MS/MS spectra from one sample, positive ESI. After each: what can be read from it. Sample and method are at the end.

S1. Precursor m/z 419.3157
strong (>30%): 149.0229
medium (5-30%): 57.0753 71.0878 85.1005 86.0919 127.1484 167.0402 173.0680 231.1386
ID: Ion C26H43O4+, likely [M+H]+ of C26H42O4; structure open. Class: Benzene and substituted derivatives. Confidence 0.85. Retention 17.8 min.
Annotated peaks: 85.1005 C6H13+; 127.1484 C9H19+; 149.0229 C8H5O3+; 231.1386 C15H19O2+
Possible structures for C26H42O4 [M+H]+ (probability): Diisononyl phthalate, CC(C)CCCCCCOC(=O)c1ccccc1C(=O)OCCCCCCC(C)C, p=13%; Octyl decyl phthalate, CCCCCCCCCCOC(=O)c1ccccc1C(=O)OCCCCCCCC, p=5%; Dinonyl phthalate, CCCCCCCCCOC(=O)c1ccccc1C(=O)OCCCCCCCCC, p=3%; not listed, p=79%

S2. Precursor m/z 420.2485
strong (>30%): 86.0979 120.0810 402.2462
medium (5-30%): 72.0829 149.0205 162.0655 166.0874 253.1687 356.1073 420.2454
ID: By mass alone: 166.0874 C9H12NO2+, 120.0810 C8H10N+. Commonly read as 120.0810 (phenylalanine immonium), though other structures fit. Retention 17.8 min.

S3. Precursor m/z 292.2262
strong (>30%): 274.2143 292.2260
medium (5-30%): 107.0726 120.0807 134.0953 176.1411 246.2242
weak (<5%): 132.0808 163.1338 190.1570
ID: By mass alone: 132.0808 C9H10N+, 120.0807 C8H10N+. Commonly read as 120.0807 (phenylalanine immonium), though other structures fit. Retention 17.7 min.

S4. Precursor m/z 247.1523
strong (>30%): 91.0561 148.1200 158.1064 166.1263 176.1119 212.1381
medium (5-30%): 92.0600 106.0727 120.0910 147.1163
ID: Ion formula probably C12H23O5+. This ion alone may not settle the call. Much of the strong signal is not assigned to this ion. Retention 17.7 min.

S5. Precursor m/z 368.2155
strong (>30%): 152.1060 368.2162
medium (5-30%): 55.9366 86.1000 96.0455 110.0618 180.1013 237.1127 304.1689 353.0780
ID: Candidate ion formulas, none certain: C18H30N3O5+, score 0.11. By mass alone: 96.0455 C5H6NO+. Retention 17.7 min.

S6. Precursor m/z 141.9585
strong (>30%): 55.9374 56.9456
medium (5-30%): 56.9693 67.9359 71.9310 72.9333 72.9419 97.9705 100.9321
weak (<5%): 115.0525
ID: Reads as inorganic or metal-containing ion. Confidence 0.80. Retention 17.8 min.

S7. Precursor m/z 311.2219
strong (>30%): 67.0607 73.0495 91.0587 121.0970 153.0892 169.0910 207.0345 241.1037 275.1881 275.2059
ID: Ion formula probably C18H31O4+. A better scan would help confirm this. Much of the strong signal is not assigned to this ion. Retention 17.9 min.

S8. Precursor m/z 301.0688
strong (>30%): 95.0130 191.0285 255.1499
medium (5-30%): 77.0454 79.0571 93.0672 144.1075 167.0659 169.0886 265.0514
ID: Ion formula probably C16H13O6+. Retention 17.7 min.

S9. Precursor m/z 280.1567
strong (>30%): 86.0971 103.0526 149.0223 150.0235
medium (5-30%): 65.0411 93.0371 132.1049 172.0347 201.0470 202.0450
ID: By mass alone: 86.0971 C5H12N+. Commonly read as 86.0971 (leucine or isoleucine immonium), though other structures fit. Retention 17.8 min.

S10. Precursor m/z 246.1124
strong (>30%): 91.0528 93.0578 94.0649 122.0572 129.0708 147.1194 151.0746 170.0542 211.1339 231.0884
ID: Ion formula probably C14H16NO3+. Much of the strong signal is not assigned to this ion. Retention 17.8 min.

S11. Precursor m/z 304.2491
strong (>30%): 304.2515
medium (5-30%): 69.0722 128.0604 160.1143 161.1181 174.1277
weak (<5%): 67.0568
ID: By mass alone: 161.1181 C8H17O3+. Retention 17.7 min.

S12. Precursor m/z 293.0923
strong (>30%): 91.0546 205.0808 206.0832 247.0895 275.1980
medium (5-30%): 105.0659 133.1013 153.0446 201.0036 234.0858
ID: Ion formula probably C17H13N2O3+. Retention 17.8 min.

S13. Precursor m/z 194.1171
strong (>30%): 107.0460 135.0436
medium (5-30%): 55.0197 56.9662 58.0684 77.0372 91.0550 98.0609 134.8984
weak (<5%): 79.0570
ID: Ion formula probably C11H16NO2+. This spectrum alone may not be enough to confirm it. Retention 17.8 min.

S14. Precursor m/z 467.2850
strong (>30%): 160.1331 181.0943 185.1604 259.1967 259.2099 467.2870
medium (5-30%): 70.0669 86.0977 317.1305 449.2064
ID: Composition C23H39N4O6+; not identified further. A better scan would help confirm this. Retention 17.8 min.

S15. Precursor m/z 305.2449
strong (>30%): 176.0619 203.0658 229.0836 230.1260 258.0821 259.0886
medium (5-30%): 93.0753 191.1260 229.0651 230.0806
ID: Ion formula probably C20H33O2+. A better scan would help confirm this. Much of the strong signal is not assigned to this ion. Retention 17.9 min.

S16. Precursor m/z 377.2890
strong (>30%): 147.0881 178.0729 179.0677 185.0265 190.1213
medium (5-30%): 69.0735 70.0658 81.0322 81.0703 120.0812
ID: By mass alone: 120.0812 C8H10N+, 81.0703 C6H9+, 70.0658 C4H8N+. Commonly read as 120.0812 (phenylalanine immonium), 70.0658 (proline immonium), though other structures fit. Retention 17.8 min.

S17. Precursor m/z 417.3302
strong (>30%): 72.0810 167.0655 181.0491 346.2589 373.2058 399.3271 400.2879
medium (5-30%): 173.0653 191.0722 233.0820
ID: By mass alone: 72.0810 C4H10N+. Retention 17.7 min.

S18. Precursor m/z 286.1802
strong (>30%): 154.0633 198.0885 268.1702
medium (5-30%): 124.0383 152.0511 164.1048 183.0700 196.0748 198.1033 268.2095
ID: Mass differences fit H2O to 268.1702. Retention 17.8 min.

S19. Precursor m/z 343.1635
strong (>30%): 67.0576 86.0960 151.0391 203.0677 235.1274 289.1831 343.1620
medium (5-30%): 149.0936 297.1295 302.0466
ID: By mass alone: 86.0960 C5H12N+. Commonly read as 86.0960 (leucine or isoleucine immonium), though other structures fit. Retention 17.8 min.

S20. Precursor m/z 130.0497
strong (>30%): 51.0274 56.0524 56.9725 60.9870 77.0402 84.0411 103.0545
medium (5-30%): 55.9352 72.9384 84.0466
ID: Composition C5H8NO3+; not identified further. Much of the strong signal is not assigned to this ion. Retention 17.8 min.

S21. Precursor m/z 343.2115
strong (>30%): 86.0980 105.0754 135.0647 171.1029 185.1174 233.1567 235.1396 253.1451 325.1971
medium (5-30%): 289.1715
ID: Unassigned. Retention 17.8 min.

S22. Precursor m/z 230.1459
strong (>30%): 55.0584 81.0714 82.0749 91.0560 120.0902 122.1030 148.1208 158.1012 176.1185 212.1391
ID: Composition C12H21O4+; not identified further. What was isolated is the M+1 isotope of that ion. Retention 17.7 min.

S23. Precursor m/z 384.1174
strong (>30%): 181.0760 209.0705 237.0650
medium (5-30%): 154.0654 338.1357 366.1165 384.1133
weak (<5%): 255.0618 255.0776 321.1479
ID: Ion C19H18N3O6+, likely [M+H]+ of C19H17N3O6; structure open. Class: Carboxylic acids and derivatives. Confidence 0.87. Retention 17.8 min.
Annotated peaks: 154.0654 C11H8N+; 181.0760 C12H9N2+; 209.0705 C13H9N2O+; 237.0650 C14H9N2O2+; 255.0618 C10H11N2O6+; 255.0776 C14H11N2O3+
Possible structures for C19H17N3O6 [M+H]+ (probability): CC(=O)c1nc(C(=O)NC(CCC(=O)O)C(=O)O)cc2c1[nH]c1ccccc12, p=48%; not listed, p=52%

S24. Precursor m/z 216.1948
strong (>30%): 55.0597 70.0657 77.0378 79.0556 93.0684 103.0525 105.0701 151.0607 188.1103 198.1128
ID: Ion formula probably C12H26NO2+. Retention 17.7 min.

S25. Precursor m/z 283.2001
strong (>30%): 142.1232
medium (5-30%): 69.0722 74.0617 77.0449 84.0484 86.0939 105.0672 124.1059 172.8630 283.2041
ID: Candidate ion formulas, none certain: C15H27N2O3+, score 0.14. By mass alone: 142.1232 C8H16NO+. Retention 17.8 min.

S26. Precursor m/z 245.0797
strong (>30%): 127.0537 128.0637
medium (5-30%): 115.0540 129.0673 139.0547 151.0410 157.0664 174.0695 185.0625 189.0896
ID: By mass alone: 127.0537 C10H7+, 115.0540 C9H7+. Retention 17.9 min.

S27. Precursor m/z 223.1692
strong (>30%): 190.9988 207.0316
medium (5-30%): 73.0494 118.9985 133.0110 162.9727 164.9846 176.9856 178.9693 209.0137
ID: Ion formula probably C14H23O2+. This spectrum alone may not be enough to confirm it. Much of the strong signal is not assigned to this ion. Retention 17.7 min.

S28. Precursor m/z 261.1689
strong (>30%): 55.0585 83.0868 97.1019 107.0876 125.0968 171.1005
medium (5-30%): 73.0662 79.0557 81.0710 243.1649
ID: By mass alone: 125.0968 C8H13O+, 97.1019 C7H13+, 81.0710 C6H9+. Retention 17.6 min.

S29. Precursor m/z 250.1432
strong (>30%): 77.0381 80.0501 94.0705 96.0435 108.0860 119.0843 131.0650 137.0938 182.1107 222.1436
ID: By mass alone: 80.0501 C5H6N+, 77.0381 C6H5+. Retention 17.9 min.

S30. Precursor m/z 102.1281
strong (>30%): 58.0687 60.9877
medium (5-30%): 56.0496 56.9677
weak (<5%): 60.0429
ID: Ion formula probably C6H16N+. This spectrum alone may not be enough to confirm it. Much of the strong signal is not assigned to this ion. Retention 17.8 min.

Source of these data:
Source given for the study: vinegar
MS platform: Agilent 5977B,  TripleTOF5600
Material: commercial vinegar
Dataset: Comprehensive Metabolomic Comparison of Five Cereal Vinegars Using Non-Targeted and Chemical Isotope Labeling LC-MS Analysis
